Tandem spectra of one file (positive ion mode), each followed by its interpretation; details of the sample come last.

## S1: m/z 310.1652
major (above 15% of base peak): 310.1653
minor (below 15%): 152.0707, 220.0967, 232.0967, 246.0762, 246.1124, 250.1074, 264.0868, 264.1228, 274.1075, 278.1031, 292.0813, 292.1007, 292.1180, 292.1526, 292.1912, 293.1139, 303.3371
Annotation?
Best ion formula, uncertain: C16H24NO5+. Another ion of the same compound would help confirm this. Retention 1.7 min.

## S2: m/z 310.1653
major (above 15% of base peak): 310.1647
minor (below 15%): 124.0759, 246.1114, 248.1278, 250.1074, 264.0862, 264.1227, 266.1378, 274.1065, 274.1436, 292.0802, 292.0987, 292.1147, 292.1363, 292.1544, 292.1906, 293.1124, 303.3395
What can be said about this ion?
Precursor loses H2O to 292.1544, 2 H2O to 274.1436. Fragments with one fitting formula: 124.0759 C7H10NO+. No formula scored well. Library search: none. Retention 1.6 min.

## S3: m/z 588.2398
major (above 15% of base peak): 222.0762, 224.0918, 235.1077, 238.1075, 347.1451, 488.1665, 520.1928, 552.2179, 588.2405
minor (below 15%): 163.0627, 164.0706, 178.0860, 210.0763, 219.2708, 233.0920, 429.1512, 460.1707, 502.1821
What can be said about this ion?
Formula candidates: C25H38N3O13+ (92% of fragment height). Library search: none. Retention 2.1 min.

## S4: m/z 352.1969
major (above 15% of base peak): 74.0608 [C3H8NO+], 88.0761 [C4H10NO+], 112.0757 [C6H10NO+], 118.0866 [C5H12NO2+], 132.1016 [C6H14NO2+], 174.1126 [C8H16NO3+ loss of C7H14O5], 220.0975 [C12H14NO3+ loss of C3H16O5], 231.0427, 303.3371, 306.0960, 320.1707 [C14H26NO7+ loss of CH4O], 334.0912, 334.1280, 334.1642, 352.1937 [precursor]
minor (below 15%): 70.0657 [C4H8N+], 288.0856, 335.1234
Which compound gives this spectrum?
Ion C15H30NO8+, likely [M+H]+ of C15H29NO8; structure open. Retention 1.9 min.

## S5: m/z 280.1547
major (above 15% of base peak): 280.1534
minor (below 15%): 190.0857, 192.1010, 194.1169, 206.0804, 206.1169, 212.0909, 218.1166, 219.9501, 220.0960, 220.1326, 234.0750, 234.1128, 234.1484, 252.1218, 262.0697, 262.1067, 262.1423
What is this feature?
Ion formula C15H22NO4+; adduct and structure open. This scan alone may not settle the call. Retention 1.5 min.

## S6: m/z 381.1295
major (above 15% of base peak): 363.1197 [C17H19N2O7+ loss of H2O], 381.1300 [precursor]
minor (below 15%): 139.0390 [C7H7O3+], 180.0656 [C9H10NO3+], 256.2343, 271.0965 [C16H15O4+ loss of CH6N2O4], 274.1078 [C15H16NO4+ loss of C2H5NO4], 275.1029 [C14H15N2O4+ loss of C3H6O4], 277.1204, 303.3338, 317.1141 [C16H17N2O5+ loss of CH2O2 + H2O], 319.1312, 335.0918, 335.1239 [C16H19N2O6+ loss of CH2O2], 337.1375, 337.1766, 345.1082 [C17H17N2O6+ loss of 2 H2O], 363.1567
What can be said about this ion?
Best ion formula, uncertain: C17H21N2O8+. Retention 2.1 min.

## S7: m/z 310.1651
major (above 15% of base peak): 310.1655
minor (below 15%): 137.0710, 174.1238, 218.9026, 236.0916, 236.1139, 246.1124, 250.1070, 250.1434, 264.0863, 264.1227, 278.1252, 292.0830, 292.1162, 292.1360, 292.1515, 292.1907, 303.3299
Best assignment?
Ion formula C16H24NO5+; adduct and structure open. Another ion of the same compound would help confirm this. Retention 2.1 min.

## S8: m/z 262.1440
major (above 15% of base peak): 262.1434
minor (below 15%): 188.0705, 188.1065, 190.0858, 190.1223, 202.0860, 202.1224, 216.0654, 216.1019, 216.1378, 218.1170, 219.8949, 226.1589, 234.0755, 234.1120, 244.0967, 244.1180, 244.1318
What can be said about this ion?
Ion formula C15H20NO3+; adduct and structure open. Retention 1.8 min.

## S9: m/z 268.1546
major (above 15% of base peak): 268.1542 [precursor]
minor (below 15%): 150.0914 [C9H12NO+ loss of C5H10O3], 166.0862 [C9H12NO2+ loss of C5H10O2], 190.0860 [C11H12NO2+ loss of C3H10O2], 194.0812 [C10H12NO3+ loss of C4H10O], 194.1177 [C11H16NO2+ loss of C3H6O2], 204.1019 [C12H14NO2+ loss of C2H8O2], 208.0967 [C11H14NO3+ loss of C3H8O], 208.1334 [C12H18NO2+ loss of C2H4O2], 221.1046 [C12H15NO3+•], 222.0764, 222.1123 [C12H16NO3+ loss of C2H6O], 222.1485 [C13H20NO2+ loss of CH2O2], 236.1142, 244.8862, 250.1072, 250.1436 [C14H20NO3+ loss of H2O]
Which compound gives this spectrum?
Ion formula C14H22NO4+; adduct and structure open. Class: Carboxylic acids and derivatives. Retention 2.1 min.

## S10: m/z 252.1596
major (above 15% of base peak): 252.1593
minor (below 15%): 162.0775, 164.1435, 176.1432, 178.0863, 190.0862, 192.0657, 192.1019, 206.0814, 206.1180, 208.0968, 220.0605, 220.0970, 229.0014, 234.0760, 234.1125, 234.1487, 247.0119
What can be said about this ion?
Best ion formula, uncertain: C14H22NO3+. Retention 2.1 min.

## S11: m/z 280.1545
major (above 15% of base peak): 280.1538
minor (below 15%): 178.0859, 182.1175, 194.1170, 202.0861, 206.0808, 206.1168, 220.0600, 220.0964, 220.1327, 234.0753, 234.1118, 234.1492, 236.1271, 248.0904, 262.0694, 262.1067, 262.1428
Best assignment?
Ion formula C15H22NO4+; adduct and structure open. Retention 1.8 min.

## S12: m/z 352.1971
major (above 15% of base peak): 174.1126 [C8H16NO3+ loss of C7H14O5]
minor (below 15%): 58.0658 [C3H8N+], 70.0657 [C4H8N+], 88.0764 [C4H10NO+], 98.0604 [C5H8NO+], 112.0758 [C6H10NO+], 118.0863 [C5H12NO2+], 132.1016 [C6H14NO2+], 142.0860 [C7H12NO2+], 156.1019 [C8H14NO2+ loss of C7H16O6], 231.0425, 303.3412, 306.0963, 306.1315, 320.1706 [C14H26NO7+ loss of CH4O], 334.0901, 334.1278, 334.1645
What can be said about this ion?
Ion C15H30NO8+, likely [M+H]+ of C15H29NO8; structure open. Retention 1.7 min.

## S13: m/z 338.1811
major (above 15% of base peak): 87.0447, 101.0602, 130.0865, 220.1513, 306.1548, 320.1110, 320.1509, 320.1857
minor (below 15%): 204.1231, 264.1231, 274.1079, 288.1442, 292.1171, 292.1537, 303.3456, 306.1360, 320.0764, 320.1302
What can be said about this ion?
Best ion formula, uncertain: C14H28NO8+. Retention 2.2 min.

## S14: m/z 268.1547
major (above 15% of base peak): 268.1540 [precursor]
minor (below 15%): 55.0185 [C3H3O+], 147.0207, 158.1175 [C8H16NO2+ loss of C6H6O2], 176.1068 [C11H14NO+ loss of C3H8O3], 178.0864 [C10H12NO2+ loss of C4H10O2], 194.1182 [C11H16NO2+ loss of C3H6O2], 204.1027 [C12H14NO2+ loss of C2H8O2], 208.0967 [C11H14NO3+ loss of C3H8O], 208.1332 [C12H18NO2+ loss of C2H4O2], 222.1133 [C12H16NO3+ loss of C2H6O], 222.1492 [C13H20NO2+ loss of CH2O2], 224.1178, 232.0965, 236.0916, 250.1073, 250.1434 [C14H20NO3+ loss of H2O]
Best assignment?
Ion formula C14H22NO4+; adduct and structure open. Retention 1.9 min.

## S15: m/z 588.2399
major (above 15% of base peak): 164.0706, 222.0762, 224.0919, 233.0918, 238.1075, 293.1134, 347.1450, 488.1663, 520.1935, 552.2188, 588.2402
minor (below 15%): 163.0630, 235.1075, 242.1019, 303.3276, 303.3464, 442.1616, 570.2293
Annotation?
Precursor loses H2O to 570.2293, 2 H2O to 552.2188. No formula scored well. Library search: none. Retention 1.9 min.

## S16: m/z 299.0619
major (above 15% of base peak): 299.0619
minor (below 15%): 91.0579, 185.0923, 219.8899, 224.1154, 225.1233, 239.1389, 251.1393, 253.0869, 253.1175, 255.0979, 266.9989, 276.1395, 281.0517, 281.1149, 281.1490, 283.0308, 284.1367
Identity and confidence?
Precursor loses H2O to 281.0517. No formula scored well. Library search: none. Retention 1.7 min.

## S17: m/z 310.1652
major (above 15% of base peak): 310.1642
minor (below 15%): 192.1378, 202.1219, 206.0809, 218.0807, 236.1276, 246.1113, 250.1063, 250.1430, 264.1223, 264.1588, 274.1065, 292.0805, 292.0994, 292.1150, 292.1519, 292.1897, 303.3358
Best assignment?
Best ion formula, uncertain: C16H24NO5+. Another ion of the same compound would help confirm this. Retention 1.8 min.

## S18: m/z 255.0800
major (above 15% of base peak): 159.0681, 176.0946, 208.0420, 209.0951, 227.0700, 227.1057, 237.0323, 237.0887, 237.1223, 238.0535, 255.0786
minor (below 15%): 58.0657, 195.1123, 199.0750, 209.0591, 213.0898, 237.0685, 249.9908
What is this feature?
Ion formula C11H15N2O3S+; adduct and structure open. Retention 2.1 min.

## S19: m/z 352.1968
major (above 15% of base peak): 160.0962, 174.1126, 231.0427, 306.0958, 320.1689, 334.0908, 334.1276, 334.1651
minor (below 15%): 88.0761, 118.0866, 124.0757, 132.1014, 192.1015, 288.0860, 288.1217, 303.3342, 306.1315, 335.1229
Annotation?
Best ion formula, uncertain: C15H30NO8+. This spectrum alone may not be enough to confirm it. Retention 1.6 min.

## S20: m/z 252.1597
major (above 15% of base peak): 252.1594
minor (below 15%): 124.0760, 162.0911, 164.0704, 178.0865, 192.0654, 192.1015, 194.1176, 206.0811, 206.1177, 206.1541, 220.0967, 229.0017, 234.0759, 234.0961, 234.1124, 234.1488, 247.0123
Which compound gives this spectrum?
Best ion formula, uncertain: C14H22NO3+. Retention 1.8 min.

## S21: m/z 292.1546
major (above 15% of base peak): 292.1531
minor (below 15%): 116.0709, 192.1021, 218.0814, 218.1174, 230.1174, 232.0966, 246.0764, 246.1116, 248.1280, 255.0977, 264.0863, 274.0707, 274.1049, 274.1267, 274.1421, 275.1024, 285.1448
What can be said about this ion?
Fragments with one fitting formula: 116.0709 C5H10NO2+. No formula scored well. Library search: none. Retention 1.8 min.

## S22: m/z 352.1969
major (above 15% of base peak): 70.0659 [C4H8N+], 74.0607 [C3H8NO+], 98.0607 [C5H8NO+], 118.0867 [C5H12NO2+], 132.1024 [C6H14NO2+], 142.0867 [C7H12NO2+], 174.1124 [C8H16NO3+ loss of C7H14O5], 219.8973, 288.1231, 303.3300, 306.0982, 320.1714 [C14H26NO7+ loss of CH4O], 334.0926
minor (below 15%): 88.0763 [C4H10NO+], 160.0970 [C7H14NO3+ loss of C8H16O5], 288.0865, 334.1658, 335.1721 [C15H27O8+ loss of NH3]
What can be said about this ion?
Ion C15H30NO8+, likely [M+H]+ of C15H29NO8; structure open. This scan alone may not settle the call. Retention 2.0 min.

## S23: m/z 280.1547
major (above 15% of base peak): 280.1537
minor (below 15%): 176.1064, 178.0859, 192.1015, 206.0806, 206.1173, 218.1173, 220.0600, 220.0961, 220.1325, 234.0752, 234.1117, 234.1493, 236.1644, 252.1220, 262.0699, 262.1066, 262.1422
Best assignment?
Best ion formula, uncertain: C15H22NO4+. Retention 1.7 min.

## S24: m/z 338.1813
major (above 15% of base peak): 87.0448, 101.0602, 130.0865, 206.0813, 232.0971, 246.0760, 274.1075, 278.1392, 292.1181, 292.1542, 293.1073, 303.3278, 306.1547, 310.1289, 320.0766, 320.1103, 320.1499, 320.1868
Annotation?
Best ion formula, uncertain: C14H28NO8+. This spectrum alone may not be enough to confirm it. Retention 2.1 min.

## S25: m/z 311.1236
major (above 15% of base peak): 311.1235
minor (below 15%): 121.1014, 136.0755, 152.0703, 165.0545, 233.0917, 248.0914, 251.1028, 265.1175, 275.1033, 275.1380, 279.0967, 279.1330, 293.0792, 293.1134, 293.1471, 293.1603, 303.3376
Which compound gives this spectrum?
Ion formula C14H19N2O6+; adduct and structure open. This scan alone may not settle the call. Retention 1.9 min.

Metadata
Listed for the study as a whole: Synechococcus, environmental samples
MS platform: Orbitrap QExactive HF
Preparation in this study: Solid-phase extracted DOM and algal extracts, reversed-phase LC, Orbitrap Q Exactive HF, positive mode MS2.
Material: mixture of algal extract and marine DOM
Data set: DOM Interlab-LCMS 2021 - lab15
Tags: DOM, Interlab Study
Accession: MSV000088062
